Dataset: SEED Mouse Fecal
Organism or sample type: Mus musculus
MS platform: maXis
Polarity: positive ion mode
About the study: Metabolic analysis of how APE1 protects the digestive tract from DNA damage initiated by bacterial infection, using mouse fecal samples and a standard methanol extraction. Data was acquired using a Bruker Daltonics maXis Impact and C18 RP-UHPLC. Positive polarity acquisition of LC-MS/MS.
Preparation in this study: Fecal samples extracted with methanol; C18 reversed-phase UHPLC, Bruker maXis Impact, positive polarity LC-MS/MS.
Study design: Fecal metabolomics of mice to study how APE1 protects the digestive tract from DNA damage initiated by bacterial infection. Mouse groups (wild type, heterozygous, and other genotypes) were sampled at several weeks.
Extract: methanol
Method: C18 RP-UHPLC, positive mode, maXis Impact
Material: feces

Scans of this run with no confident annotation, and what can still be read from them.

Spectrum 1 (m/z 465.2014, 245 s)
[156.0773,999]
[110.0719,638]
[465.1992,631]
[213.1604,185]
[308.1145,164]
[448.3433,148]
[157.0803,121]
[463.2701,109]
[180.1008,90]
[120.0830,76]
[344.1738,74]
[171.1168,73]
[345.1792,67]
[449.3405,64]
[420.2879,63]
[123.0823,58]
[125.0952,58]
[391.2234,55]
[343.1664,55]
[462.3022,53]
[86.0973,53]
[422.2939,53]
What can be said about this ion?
Ion formula probably C24H30N2NaO6+. This ion alone may not settle the call.
Annotated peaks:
465.1992 C24H30N2NaO6+ precursor
345.1792 C17H26N2NaO4+
308.1145 C15H18NO6+
213.1604 C11H21N2O2+
180.1008 C8H15NNaO2+
171.1168 C13H15+
86.0973 C5H12N+

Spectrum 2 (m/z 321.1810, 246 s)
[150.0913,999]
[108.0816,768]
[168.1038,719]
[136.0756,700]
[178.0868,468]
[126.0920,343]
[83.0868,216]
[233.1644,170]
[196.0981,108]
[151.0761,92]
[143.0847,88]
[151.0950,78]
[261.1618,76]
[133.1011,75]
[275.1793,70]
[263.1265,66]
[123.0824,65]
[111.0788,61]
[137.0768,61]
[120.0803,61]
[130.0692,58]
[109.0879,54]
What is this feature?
Ion C17H25N2O4+, likely [M+H]+ of C17H24N2O4; structure open.
Annotated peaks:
261.1618 C15H21N2O2+ loss of C2H4O2
196.0981 C10H14NO3+
178.0868 C10H12NO2+
151.0761 C9H11O2+
150.0913 C9H12NO+
136.0756 C8H10NO+
133.1011 C10H13+
126.0920 C7H12NO+
120.0803 C8H10N+
108.0816 C7H10N+
83.0868 C6H11+

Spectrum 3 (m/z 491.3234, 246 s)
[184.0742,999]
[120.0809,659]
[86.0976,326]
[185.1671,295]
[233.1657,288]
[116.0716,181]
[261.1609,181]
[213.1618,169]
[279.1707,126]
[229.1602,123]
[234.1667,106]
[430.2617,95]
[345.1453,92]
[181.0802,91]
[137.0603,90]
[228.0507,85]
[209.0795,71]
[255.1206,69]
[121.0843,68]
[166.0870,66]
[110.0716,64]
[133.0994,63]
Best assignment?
Low-mass fragments fit 120.0809 C8H10N+, 116.0716 C5H10NO2+, 110.0716 C5H8N3+, 86.0976 C5H12N+. Formula: undetermined. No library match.

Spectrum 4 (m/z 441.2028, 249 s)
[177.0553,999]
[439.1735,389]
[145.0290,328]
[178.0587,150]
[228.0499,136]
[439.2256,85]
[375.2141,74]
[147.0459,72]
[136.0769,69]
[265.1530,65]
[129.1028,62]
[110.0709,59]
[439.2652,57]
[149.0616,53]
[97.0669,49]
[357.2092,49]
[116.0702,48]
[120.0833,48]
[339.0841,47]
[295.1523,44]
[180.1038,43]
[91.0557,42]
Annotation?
[M+H]+ of C24H28N2O6; probably Diferuloyl putrescine, COc1cc(C=CC(=O)NCCCCNC(=O)C=Cc2ccc(O)c(OC)c2)ccc1O or a near isomer. Class: Cinnamic acids and derivatives.
Annotated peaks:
357.2092 C22H29O4+ loss of C2N2O2
228.0499 C9H10NO6+
177.0553 C10H9O3+
145.0290 C9H5O2+
136.0769 C8H10NO+
129.1028 C6H13N2O+
116.0702 C5H10NO2+
Possible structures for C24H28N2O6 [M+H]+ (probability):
Diferuloyl putrescine, COc1cc(C=CC(=O)NCCCCNC(=O)C=Cc2ccc(O)c(OC)c2)ccc1O (0.47)
none of these (0.53)

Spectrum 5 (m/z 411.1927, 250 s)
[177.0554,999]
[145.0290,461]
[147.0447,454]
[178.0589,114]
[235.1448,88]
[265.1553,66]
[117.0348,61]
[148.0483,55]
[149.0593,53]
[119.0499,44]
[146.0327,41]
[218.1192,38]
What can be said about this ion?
[M+H]+ of C23H26N2O5, probably COc1cc(C=CC(=O)NCCCCNC(=O)C=Cc2ccc(O)cc2)ccc1O.
Annotated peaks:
265.1553 C14H21N2O3+
235.1448 C13H19N2O2+
177.0554 C10H9O3+ feruloyl acylium
149.0593 C9H9O2+
147.0447 C9H7O2+ coumaroyl acylium
145.0290 C9H5O2+
119.0499 C8H7O+
117.0348 C8H5O+
Possible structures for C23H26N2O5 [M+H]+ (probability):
COc1cc(C=CC(=O)NCCCCNC(=O)C=Cc2ccc(O)cc2)ccc1O (0.72)
Coumaroyl feruloylputrescine, COc1cc(C=CC(=O)N(CCCCN)C(=O)C=Cc2ccc(O)cc2)ccc1O (0.04)
none of these (0.24)

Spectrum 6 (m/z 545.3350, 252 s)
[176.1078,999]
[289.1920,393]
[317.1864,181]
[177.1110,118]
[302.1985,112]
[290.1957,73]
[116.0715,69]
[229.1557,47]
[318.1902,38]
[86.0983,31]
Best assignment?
Ion C29H45N4O6+, likely [M+H]+ of C29H44N4O6; structure open.
Annotated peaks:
317.1864 C18H25N2O3+
302.1985 C15H28NO5+
289.1920 C17H25N2O2+
229.1557 C11H21N2O3+
176.1078 C11H14NO+
116.0715 C5H10NO2+

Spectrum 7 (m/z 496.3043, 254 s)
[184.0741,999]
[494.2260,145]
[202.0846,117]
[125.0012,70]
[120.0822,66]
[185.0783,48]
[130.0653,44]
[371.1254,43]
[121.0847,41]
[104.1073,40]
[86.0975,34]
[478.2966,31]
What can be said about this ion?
Tentatively the lipid PC 15:0 (C23H46NO8P, [M+H]+).
Annotated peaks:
202.0846 C5H17NO5P+
184.0741 C5H15NO4P+
130.0653 C9H8N+
125.0012 C2H6O4P+
120.0822 C8H10N+
104.1073 C5H14NO+

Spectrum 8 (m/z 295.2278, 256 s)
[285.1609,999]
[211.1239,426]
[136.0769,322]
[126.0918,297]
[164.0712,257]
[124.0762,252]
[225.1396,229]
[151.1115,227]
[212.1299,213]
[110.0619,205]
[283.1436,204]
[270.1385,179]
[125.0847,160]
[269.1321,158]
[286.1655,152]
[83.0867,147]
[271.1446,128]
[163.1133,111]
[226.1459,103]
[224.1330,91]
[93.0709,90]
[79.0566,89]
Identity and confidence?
Low-mass fragments fit 93.0709 C7H9+. Formula: undetermined. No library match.

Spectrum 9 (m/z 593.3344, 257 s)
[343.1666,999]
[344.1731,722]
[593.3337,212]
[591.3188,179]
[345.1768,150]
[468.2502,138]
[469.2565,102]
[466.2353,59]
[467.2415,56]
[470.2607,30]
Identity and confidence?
Ion C33H45N4O6+, likely [M+H]+ of C33H44N4O6; structure open. Class: Tetrapyrroles and derivatives.
Annotated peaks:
593.3337 C33H45N4O6+ precursor
469.2565 C26H35N3O5+•
468.2502 C26H34N3O5+
466.2353 C26H32N3O5+
344.1731 C19H24N2O4+•
343.1666 C19H23N2O4+
Possible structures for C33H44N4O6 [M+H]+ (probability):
CCC1=C(C)C(=O)NC1CC1=NC(=Cc2[nH]c(CC3NC(=O)C(CC)C3C)c(C)c2CCC(=O)O)C(CCC(=O)O)=C1C (in silico) (0.12)
CCC=C(C)C(Cc1[nH]c(C=C2N=C(CC3NC(=O)C(C)=C3CC)C(C)=C2CCC(=O)O)c(CCC(=O)O)c1C)NC=O (0.04)
none of these (0.84)

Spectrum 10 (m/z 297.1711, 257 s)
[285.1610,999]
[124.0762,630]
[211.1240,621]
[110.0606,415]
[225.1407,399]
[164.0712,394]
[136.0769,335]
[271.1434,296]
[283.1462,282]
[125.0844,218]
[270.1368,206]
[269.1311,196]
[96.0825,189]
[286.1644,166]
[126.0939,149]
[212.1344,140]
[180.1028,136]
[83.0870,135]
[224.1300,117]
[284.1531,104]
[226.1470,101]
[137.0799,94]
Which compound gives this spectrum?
Low-mass fragments fit 136.0769 C8H10NO+, 124.0762 C7H10NO+, 110.0606 C6H8NO+. Formula: undetermined. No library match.

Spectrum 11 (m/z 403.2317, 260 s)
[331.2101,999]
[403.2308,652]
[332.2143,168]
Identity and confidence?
Ion C18H36NaO8+, likely [M+Na]+ of C18H36O8; structure open.
Annotated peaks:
403.2308 C18H36NaO8+ precursor
331.2101 C15H32NaO6+ loss of C3H4O2
Possible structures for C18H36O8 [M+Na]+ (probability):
CC(O)COC(C)COC(C)COC(C)COC(C)COCCC(=O)O (0.30)
CCC(C)COCCOCCOCCOCCOCCOCCC(=O)O (0.12)
CC(O)COC(C)COC(C)COC(C)COC(C)COC(C)C(=O)O (in silico) (0.03)
none of these (0.55)

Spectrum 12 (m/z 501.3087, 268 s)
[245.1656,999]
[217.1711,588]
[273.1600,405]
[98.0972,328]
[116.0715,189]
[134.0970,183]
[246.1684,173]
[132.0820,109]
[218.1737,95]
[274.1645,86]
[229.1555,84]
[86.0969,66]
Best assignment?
Low-mass fragments fit 134.0970 C9H12N+, 132.0820 C9H10N+, 116.0715 C5H10NO2+, 98.0972 C6H12N+, 86.0969 C5H12N+. Formula: undetermined. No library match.

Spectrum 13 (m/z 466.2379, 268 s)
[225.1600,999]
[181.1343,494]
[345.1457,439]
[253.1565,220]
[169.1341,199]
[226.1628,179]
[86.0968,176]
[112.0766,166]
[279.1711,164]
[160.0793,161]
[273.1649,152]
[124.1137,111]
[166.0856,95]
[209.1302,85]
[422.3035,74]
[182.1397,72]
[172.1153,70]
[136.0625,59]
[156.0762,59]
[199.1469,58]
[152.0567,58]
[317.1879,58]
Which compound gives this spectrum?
Ion C23H36N3O5S+, likely [M+H]+ of C23H35N3O5S; structure open.
Annotated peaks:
345.1457 C18H21N2O5+
317.1879 C18H25N2O3+
279.1711 C15H23N2O3+
253.1565 C13H21N2O3+
225.1600 C12H21N2O2+
209.1302 C11H17N2O2+
181.1343 C10H17N2O+
172.1153 C9H18NS+
169.1341 C9H17N2O+
160.0793 C7H14NOS+
152.0567 C4H10NO5+
112.0766 C6H10NO+
86.0968 C5H12N+

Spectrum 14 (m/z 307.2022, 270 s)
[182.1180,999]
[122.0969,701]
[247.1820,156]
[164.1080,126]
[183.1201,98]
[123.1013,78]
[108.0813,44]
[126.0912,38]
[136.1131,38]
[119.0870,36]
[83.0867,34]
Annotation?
Ion formula probably C17H27N2O3+.
Annotated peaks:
247.1820 C15H23N2O+ loss of C2H4O2
182.1180 C10H16NO2+
164.1080 C10H14NO+
122.0969 C8H12N+
108.0813 C7H10N+

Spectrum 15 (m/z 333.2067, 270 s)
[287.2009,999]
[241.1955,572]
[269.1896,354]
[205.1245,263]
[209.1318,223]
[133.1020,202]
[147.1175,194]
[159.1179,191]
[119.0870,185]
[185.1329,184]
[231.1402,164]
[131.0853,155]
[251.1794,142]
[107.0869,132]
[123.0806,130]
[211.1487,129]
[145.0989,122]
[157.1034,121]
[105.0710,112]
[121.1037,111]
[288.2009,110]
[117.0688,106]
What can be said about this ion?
Ion C20H29O4+, likely [M+H]+ of C20H28O4; structure open.
Annotated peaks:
287.2009 C19H27O2+ loss of CH2O2
251.1794 C19H23+ loss of CH6O4
241.1955 C18H25+ loss of C2H4O4
211.1487 C16H19+
185.1329 C14H17+
159.1179 C12H15+
147.1175 C11H15+
133.1020 C10H13+
131.0853 C10H11+
123.0806 C8H11O+
107.0869 C8H11+
105.0710 C8H9+
Possible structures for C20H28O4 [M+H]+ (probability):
Gibberellin A12, C=C1CC23CC1CCC2C1(C)CCCC(C)(C(=O)O)C1C3C(=O)O (0.16)
7beta,18-Dihydroxykaurenolide, C=C1CC23CC1CCC2C1(C)CCCC2(CO)C(=O)OC(C21)C3O (0.03)
none of these (0.81)

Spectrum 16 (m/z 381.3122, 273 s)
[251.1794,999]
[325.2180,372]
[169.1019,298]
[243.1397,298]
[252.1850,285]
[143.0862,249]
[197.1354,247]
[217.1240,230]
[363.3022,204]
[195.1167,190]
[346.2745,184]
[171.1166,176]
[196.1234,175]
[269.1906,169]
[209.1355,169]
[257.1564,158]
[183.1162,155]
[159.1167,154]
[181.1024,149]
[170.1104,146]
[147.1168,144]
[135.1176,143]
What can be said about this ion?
Composition C22H41N2O3+; not identified further. A better scan would help confirm this. Some main peaks are unassigned, so the spectrum may be mixed.

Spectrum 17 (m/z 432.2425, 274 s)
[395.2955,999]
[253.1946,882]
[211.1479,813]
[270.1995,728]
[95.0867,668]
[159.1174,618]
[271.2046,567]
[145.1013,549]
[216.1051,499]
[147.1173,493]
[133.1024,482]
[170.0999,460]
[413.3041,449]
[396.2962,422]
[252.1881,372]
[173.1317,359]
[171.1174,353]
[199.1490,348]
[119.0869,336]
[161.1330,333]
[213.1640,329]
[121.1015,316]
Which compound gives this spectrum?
Ion formula probably C21H38NO6S+. A better scan would help confirm this.
Annotated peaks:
270.1995 C19H26O+•
252.1881 C19H24+•
216.1051 C10H18NO2S+
213.1640 C16H21+
211.1479 C16H19+
199.1490 C15H19+
171.1174 C13H15+
170.0999 C9H16NS+
161.1330 C12H17+
159.1174 C12H15+
147.1173 C11H15+
145.1013 C11H13+
133.1024 C10H13+
121.1015 C9H13+
119.0869 C9H11+
95.0867 C7H11+

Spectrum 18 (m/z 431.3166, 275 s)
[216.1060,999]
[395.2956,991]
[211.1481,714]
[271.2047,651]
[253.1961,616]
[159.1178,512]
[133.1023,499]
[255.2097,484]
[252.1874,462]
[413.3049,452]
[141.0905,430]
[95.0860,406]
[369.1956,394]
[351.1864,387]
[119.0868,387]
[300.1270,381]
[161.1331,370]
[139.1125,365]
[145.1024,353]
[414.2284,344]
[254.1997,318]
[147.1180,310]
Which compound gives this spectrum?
Composition C27H43O4+; not identified further. Class: Steroids and steroid derivatives.
Annotated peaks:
413.3049 C27H41O3+ loss of H2O
395.2956 C27H39O2+ loss of 2 H2O
253.1961 C19H25+
252.1874 C19H24+•
211.1481 C16H19+
161.1331 C12H17+
159.1178 C12H15+
147.1180 C11H15+
145.1024 C11H13+
139.1125 C9H15O+
133.1023 C10H13+
119.0868 C9H11+
95.0860 C7H11+

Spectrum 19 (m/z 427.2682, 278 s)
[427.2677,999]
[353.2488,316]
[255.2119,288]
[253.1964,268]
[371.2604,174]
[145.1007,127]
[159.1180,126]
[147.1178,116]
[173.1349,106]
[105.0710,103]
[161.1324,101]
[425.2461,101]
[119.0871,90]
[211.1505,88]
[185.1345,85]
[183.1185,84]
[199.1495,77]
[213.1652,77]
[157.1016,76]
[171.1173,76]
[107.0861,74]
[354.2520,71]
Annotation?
Low-mass fragments fit 171.1173 C13H15+, 161.1324 C12H17+, 159.1180 C12H15+, 157.1016 C12H13+, 147.1178 C11H15+, 107.0861 C8H11+, 105.0710 C8H9+. Formula: undetermined. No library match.

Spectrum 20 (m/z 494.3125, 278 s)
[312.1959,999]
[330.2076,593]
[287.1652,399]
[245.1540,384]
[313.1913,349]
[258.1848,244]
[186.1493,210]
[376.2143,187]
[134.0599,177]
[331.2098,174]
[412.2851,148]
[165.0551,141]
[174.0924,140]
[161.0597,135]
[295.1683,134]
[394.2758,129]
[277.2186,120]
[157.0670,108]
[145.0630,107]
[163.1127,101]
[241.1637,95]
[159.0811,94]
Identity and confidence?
Ion C27H44NO7+, likely [M+H]+ of C27H43NO7; structure open. A better scan would help confirm this.
Annotated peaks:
412.2851 C26H38NO3+ loss of CH6O4
394.2758 C26H36NO2+
376.2143 C21H30NO5+
330.2076 C20H28NO3+
312.1959 C17H28O5+•
287.1652 C18H23O3+
277.2186 C18H29O2+
245.1540 C16H21O2+
186.1493 C10H20NO2+
174.0924 C11H12NO+
165.0551 C9H9O3+
163.1127 C11H15O+
161.0597 C10H9O2+
159.0811 C11H11O+
134.0599 C8H8NO+

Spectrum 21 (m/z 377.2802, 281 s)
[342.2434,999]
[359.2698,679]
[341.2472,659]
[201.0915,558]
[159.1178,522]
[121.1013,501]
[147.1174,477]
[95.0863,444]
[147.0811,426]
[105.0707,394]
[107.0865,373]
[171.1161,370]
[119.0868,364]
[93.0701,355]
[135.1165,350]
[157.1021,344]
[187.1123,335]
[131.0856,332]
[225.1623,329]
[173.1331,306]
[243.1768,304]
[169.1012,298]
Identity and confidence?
Ion formula probably C22H37N2O3+.
Annotated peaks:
359.2698 C22H35N2O2+ loss of H2O
342.2434 C22H32NO2+ loss of H2O + NH3
201.0915 C13H13O2+
187.1123 C13H15O+
173.1331 C13H17+
169.1012 C13H13+
159.1178 C12H15+
157.1021 C12H13+
147.1174 C11H15+
147.0811 C10H11O+
135.1165 C10H15+
131.0856 C10H11+
121.1013 C9H13+
119.0868 C9H11+
107.0865 C8H11+
105.0707 C8H9+
95.0863 C7H11+
93.0701 C7H9+
Possible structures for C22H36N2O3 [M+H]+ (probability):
CC12CCC(O)CC1=CCC1C2CCC2(C)C(NC(=O)C(N)CO)CCC12 (0.16)
none of these (0.84)

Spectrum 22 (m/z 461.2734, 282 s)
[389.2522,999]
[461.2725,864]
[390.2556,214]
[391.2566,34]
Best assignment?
Ion C21H42NaO9+, likely [M+Na]+ of C21H42O9; structure open.
Annotated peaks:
461.2725 C21H42NaO9+ precursor
389.2522 C18H38NaO7+ loss of C3H4O2
Possible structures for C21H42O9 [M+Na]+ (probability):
CC(O)COC(C)COC(C)COC(C)COC(C)COC(C)COCCC(=O)O (0.24)
CC(O)COC(C)COC(C)COC(C)COC(C)COC(C)COC(C)C(=O)O (in silico) (0.11)
none of these (0.65)
